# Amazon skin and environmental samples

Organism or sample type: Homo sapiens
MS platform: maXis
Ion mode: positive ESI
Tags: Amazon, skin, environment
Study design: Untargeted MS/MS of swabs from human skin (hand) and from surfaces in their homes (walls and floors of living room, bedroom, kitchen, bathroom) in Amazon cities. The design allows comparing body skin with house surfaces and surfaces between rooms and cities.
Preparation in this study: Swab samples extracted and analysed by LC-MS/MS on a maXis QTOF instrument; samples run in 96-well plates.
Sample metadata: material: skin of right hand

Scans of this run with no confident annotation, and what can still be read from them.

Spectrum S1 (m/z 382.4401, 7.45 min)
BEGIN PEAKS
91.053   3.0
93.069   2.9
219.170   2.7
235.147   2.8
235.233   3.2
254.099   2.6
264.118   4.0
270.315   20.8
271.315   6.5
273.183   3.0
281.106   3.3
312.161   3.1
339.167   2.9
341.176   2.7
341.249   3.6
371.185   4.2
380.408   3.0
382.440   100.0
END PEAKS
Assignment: Best ion formula, uncertain: C26H56N+. This scan alone may not settle the call.

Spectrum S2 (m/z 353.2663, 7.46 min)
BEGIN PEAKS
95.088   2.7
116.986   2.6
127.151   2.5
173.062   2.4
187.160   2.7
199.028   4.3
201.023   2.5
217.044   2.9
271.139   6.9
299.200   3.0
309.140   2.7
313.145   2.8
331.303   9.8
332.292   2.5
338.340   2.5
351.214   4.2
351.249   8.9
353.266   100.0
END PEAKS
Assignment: Composition C19H38NaO4+; not identified further. This ion alone may not settle the call.

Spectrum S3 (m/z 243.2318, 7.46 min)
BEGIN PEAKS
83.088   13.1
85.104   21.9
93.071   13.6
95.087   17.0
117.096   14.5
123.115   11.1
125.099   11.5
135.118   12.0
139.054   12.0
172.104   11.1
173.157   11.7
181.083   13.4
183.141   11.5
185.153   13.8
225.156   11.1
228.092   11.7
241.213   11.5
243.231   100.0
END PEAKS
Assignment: Best ion formula, uncertain: C15H31O2+. Some main peaks are unassigned, so the spectrum may be mixed.

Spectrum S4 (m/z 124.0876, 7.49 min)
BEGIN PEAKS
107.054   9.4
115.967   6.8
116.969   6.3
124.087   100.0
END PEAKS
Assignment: Best ion formula, uncertain: C6H10N3+. This scan alone may not settle the call.

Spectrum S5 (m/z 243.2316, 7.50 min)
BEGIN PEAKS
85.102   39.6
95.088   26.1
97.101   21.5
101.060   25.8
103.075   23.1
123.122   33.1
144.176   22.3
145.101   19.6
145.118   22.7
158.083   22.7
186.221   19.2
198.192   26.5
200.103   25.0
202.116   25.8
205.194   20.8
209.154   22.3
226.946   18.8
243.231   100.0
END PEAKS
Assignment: Best ion formula, uncertain: C15H31O2+.

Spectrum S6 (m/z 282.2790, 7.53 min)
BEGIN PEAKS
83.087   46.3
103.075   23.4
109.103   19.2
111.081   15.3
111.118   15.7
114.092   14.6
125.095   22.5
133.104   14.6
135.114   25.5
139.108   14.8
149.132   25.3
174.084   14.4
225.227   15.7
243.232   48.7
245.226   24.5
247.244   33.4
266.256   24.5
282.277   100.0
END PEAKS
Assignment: By mass alone: 111.118 C8H15+, 111.081 C7H11O+.

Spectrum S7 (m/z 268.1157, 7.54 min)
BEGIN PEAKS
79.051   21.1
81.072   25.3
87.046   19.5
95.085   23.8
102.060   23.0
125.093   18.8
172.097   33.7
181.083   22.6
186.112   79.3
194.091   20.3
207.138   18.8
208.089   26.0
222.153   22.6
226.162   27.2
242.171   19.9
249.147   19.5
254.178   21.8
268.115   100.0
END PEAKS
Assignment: Best ion formula, uncertain: C11H19NNaO5+.

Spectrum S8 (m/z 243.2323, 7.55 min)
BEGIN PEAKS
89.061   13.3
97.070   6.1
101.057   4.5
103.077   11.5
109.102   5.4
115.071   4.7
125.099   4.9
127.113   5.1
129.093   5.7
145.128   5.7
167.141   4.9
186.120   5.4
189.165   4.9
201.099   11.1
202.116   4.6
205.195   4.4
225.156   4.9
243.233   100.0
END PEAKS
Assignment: Composition C15H31O2+; not identified further.
